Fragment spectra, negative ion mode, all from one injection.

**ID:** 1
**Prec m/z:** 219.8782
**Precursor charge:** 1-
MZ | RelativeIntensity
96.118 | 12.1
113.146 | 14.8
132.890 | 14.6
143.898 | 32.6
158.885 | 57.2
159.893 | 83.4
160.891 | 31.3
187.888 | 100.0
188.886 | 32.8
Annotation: Likely inorganic or metal-containing ion. (p = 0.80). Retention 9.4 min. Collision energy 21.5.

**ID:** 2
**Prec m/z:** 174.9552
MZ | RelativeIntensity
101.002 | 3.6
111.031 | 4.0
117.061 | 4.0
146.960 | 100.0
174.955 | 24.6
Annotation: Likely inorganic or metal-containing ion. (p = 0.65). Retention 9.6 min. Collision energy 21.5.

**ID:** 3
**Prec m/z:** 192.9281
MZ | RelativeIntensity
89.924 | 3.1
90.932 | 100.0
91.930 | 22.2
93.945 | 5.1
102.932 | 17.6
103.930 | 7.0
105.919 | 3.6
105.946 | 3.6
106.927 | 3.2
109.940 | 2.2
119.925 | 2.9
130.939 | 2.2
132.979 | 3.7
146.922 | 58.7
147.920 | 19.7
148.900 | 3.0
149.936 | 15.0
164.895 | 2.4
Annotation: Likely inorganic or metal-containing ion. (p = 0.80). Retention 9.5 min. Collision energy 21.5.

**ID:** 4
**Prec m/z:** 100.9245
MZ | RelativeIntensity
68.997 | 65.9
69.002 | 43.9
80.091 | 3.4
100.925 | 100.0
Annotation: Likely inorganic or metal-containing ion. This scan alone may not settle the call. (p = 0.78) The spectrum may be mixed. Retention 9.4 min. Collision energy 21.5.

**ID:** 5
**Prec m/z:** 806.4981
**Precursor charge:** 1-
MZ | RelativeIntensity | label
151.923 | 3.6 | 
277.186 | 4.5 | 
277.217 | 100.0 | C18H29O2-
291.687 | 3.7 | 
327.783 | 3.9 | 
429.794 | 4.6 | 
515.074 | 5.3 | 
546.280 | 8.3 | 
806.494 | 54.2 | C44H73NO10P- (precursor)
Annotation: Probably PS 38:6, C44H74NO10P, as [M-H]-. (p = 0.82). Retention 9.6 min. Collision energy 21.5.

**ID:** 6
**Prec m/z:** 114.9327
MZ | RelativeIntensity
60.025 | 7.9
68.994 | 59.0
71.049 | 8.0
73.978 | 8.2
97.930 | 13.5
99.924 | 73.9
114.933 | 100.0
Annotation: Likely inorganic or metal-containing ion. This scan alone may not settle the call. (p = 0.78) The spectrum may be mixed. Retention 9.5 min. Collision energy 21.5.

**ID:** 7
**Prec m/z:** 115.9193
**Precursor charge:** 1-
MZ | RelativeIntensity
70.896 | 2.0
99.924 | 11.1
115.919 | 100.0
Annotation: Likely inorganic or metal-containing ion. This scan alone may not settle the call. (p = 0.78). Retention 9.4 min. Collision energy 21.5.

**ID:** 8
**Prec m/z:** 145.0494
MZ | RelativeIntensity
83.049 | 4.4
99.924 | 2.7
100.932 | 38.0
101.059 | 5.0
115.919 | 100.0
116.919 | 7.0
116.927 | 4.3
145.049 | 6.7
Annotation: Likely inorganic or metal-containing ion. (p = 0.80) The spectrum may be mixed. Retention 9.4 min. Collision energy 21.5.

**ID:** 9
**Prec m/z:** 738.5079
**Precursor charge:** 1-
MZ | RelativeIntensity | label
52.052 | 2.2 | 
82.058 | 3.6 | 
152.995 | 4.4 | 
257.791 | 2.6 | 
271.191 | 2.5 | 
279.233 | 100.0 | C18H31O2-
319.908 | 2.5 | 
366.864 | 2.9 | 
666.060 | 2.9 | 
738.508 | 78.9 | C41H73NO8P- (precursor)
Annotation: Ion C41H73NO8P-, likely [M-H]- of C41H74NO8P; structure open. This scan alone may not settle the call. (p = 0.93). Retention 9.4 min. Collision energy 21.5.
Ranked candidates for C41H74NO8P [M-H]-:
- LNAPE 18:2/N-18:2, CCCCCC=CCC=CCCCCCCCC(=O)NCCOP(=O)(O)OCC(O)COC(=O)CCCCCCCC=CCC=CCCCCC 27%
- something else 73%

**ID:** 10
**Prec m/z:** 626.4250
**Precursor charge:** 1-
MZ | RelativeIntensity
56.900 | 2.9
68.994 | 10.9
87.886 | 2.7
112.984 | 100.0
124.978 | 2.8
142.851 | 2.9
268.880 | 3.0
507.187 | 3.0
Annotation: Best ion formula, uncertain: C32H61NNaO9-. This ion alone may not settle the call. Retention 9.4 min. Collision energy 21.5.

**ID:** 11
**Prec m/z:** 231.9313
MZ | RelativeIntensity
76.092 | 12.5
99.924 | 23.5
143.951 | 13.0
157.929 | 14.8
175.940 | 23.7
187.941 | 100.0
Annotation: Likely inorganic or metal-containing ion. (p = 0.80). Retention 9.5 min. Collision energy 21.5.

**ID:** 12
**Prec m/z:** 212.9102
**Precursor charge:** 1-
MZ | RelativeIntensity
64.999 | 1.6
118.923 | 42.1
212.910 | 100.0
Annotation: Likely inorganic or metal-containing ion. This scan alone may not settle the call. (p = 0.78). Retention 9.4 min. Collision energy 21.5.

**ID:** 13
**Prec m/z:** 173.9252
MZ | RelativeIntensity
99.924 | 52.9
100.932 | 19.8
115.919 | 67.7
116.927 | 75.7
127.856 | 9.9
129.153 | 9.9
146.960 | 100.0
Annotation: Likely inorganic or metal-containing ion. (p = 0.80). Retention 9.4 min. Collision energy 21.5.

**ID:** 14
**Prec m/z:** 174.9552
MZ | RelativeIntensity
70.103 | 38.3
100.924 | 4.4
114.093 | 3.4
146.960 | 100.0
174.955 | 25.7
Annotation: Likely inorganic or metal-containing ion. (p = 0.65). Retention 9.4 min. Collision energy 21.5.

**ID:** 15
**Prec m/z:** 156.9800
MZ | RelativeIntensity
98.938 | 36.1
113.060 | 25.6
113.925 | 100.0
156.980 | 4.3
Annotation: Likely inorganic or metal-containing ion. (p = 0.80). Retention 9.5 min. Collision energy 21.5.

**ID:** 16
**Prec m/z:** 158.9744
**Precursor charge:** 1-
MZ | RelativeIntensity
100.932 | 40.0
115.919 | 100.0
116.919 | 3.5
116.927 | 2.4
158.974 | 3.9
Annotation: Likely inorganic or metal-containing ion. (p = 0.80). Retention 9.4 min. Collision energy 21.5.

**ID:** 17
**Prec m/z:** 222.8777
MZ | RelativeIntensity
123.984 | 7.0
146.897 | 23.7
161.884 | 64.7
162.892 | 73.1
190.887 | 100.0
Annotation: Likely inorganic or metal-containing ion. (p = 0.80). Retention 9.6 min. Collision energy 21.5.

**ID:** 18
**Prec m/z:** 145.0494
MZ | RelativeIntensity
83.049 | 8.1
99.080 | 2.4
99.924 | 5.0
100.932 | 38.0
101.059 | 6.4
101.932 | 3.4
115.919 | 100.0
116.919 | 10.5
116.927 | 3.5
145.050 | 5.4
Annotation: Likely inorganic or metal-containing ion. (p = 0.80) The spectrum may be mixed. Retention 9.6 min. Collision energy 21.5.

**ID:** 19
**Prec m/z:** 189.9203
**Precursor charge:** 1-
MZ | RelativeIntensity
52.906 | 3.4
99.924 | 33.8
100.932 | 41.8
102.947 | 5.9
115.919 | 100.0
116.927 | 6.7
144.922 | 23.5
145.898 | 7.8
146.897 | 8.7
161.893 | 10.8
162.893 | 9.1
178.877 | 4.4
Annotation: Likely inorganic or metal-containing ion. (p = 0.80). Retention 9.5 min. Collision energy 21.5.

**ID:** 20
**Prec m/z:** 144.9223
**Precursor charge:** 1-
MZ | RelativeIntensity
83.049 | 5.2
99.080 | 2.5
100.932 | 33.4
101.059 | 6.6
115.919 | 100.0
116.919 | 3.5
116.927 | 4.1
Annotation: Likely inorganic or metal-containing ion. (p = 0.80). Retention 9.5 min. Collision energy 21.5.

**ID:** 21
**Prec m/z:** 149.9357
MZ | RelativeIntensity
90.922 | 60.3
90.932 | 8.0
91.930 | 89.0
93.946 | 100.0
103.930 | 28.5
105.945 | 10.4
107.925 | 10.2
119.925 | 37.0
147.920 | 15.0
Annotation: Likely inorganic or metal-containing ion. (p = 0.80). Retention 9.5 min. Collision energy 21.5.

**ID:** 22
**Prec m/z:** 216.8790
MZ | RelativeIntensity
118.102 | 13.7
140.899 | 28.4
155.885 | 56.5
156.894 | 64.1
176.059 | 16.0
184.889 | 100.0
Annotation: Likely inorganic or metal-containing ion. (p = 0.80). Retention 9.6 min. Collision energy 21.5.

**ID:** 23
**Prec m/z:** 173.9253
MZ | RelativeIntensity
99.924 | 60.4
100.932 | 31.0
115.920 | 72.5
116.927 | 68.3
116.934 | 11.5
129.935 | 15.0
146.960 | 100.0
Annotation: Likely inorganic or metal-containing ion. (p = 0.80). Retention 9.6 min. Collision energy 21.5.

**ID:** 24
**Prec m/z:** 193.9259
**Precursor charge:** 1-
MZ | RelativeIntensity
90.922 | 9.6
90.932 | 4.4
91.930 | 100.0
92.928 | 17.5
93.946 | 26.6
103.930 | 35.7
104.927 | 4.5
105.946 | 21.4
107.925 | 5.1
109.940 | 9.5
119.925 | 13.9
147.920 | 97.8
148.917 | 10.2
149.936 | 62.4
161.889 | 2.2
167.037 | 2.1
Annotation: Likely inorganic or metal-containing ion. (p = 0.80). Retention 9.5 min. Collision energy 21.5.

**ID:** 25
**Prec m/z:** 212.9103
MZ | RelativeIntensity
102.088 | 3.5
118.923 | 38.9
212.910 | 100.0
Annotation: Likely inorganic or metal-containing ion. This scan alone may not settle the call. (p = 0.78). Retention 9.5 min. Collision energy 21.5.

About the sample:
Organism or sample type: Solanum lycopersicum
MS platform: Thermo Q Exactive Plus Orbitrap
Preparation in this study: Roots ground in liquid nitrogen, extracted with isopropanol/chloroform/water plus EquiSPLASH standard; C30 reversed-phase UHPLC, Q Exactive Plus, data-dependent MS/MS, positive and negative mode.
Sample metadata: strain: Moneymaker; method: C30 reversed phase, negative mode; material: roots; extract: isopropanol/chloroform/methanol lipid extraction; treatment: control (no waterlogging)
Study: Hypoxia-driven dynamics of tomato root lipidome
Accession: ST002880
